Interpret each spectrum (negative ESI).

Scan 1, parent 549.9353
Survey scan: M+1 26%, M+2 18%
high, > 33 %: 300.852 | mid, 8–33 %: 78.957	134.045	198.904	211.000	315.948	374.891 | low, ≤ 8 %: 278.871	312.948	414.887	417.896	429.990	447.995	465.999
Likely inorganic or metal-containing ion. Retention time: 9.9 min. Energy setting: 35.

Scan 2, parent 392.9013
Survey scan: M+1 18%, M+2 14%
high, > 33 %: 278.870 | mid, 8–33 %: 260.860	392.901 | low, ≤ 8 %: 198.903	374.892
Likely inorganic or metal-containing ion. Retention time: 9.8 min. Energy setting: 35.

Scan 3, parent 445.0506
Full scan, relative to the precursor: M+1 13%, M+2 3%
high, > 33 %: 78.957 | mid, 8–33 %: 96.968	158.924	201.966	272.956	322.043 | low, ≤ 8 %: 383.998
Likely Cdp-ethanolamine, NCCOP(=O)(O)OP(=O)(O)OCC1OC(n2ccc(N)nc2=O)C(O)C1O (C11H20N4O11P2, [M-H]-). Much of the strong signal is not assigned to this ion. Retention time: 9.1 min. Energy setting: 35.

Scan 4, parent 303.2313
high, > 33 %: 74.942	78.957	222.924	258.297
Ion formula probably C20H31O2-. Much of the strong signal is not assigned to this ion. The spectrum may be mixed. Retention time: 10.3 min. Energy setting: 35.

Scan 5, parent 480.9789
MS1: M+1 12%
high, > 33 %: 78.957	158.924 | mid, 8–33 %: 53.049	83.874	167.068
Ion formula probably C10H16N2O14P3-. Much of the strong signal is not assigned to this ion. Retention time: 9.3 min. Energy setting: 35.

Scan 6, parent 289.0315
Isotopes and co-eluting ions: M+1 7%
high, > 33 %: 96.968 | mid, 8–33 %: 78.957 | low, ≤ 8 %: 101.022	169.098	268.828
Ion formula probably C7H14O10P-. This spectrum alone may not be enough to confirm it. Much of the strong signal is not assigned to this ion. Retention time: 9.4 min. Energy setting: 35.

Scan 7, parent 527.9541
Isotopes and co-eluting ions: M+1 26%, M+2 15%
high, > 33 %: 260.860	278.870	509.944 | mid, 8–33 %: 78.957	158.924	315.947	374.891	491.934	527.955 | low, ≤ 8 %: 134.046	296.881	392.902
Likely inorganic or metal-containing ion. Retention time: 9.7 min. Energy setting: 35.

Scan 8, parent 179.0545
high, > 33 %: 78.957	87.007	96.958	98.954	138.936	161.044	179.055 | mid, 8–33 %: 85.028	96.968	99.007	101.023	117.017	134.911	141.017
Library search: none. No confident formula. Precursor loses H2O to 161.044. Retention time: 10.4 min. Energy setting: 35.

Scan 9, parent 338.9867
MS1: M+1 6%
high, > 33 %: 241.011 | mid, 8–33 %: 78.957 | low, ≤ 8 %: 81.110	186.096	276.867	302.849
Composition C6H13O12P2-; not identified further. Retention time: 9.6 min. Energy setting: 35.

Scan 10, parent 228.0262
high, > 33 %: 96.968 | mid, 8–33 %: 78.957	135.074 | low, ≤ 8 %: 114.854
Ion formula probably C5H11NO7P-. Much of the strong signal is not assigned to this ion. Retention time: 9.2 min. Energy setting: 35.

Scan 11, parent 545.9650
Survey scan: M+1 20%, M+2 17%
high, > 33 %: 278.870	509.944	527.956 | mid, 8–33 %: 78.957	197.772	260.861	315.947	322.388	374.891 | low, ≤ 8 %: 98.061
Likely inorganic or metal-containing ion. Retention time: 9.9 min. Energy setting: 35.

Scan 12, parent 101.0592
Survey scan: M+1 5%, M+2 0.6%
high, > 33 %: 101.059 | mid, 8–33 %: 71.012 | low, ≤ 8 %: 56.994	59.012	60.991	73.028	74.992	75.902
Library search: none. No confident formula. Precursor loses C2H4 to 73.028, C3H6 to 59.012. Retention time: 9.4 min. Energy setting: 35.

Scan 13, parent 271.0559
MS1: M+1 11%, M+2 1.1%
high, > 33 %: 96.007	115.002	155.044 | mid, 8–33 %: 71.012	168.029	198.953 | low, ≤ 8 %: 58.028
Composition C10H11N2O7-; not identified further. Retention time: 10.2 min. Energy setting: 35.

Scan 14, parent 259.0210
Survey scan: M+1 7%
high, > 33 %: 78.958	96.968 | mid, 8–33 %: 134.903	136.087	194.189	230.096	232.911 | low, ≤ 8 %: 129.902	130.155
Likely formula C6H13O9P ([M-H]-, ion C6H12O9P-). Much of the strong signal is not assigned to this ion. Retention time: 9.5 min. Energy setting: 35.

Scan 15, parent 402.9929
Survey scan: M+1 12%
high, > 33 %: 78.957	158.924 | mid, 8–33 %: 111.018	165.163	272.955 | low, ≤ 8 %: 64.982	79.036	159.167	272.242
Likely Uridine 5'-diphosphate, O=c1ccn(C2OC(COP(=O)(O)OP(=O)(O)O)C(O)C2O)c(=O)[nH]1 (C9H14N2O12P2, [M-H]-). Much of the strong signal is not assigned to this ion. Retention time: 10.0 min. Energy setting: 35.

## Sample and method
Organism or sample type: Homo sapiens
Mass spectrometer: Thermo Q Exactive Orbitrap
Preparation in this study: Cells rinsed in ice-cold ammonium acetate, extracted with 80% methanol, dried, resuspended in water/acetonitrile; ZIC-pHILIC HILIC column, Q-Exactive, polarity switching, MS1 resolution 70,000.
Treatment: IL-2 and IL-15 stimulation
Material: primary NK cells from blood
Time: day 3
Project: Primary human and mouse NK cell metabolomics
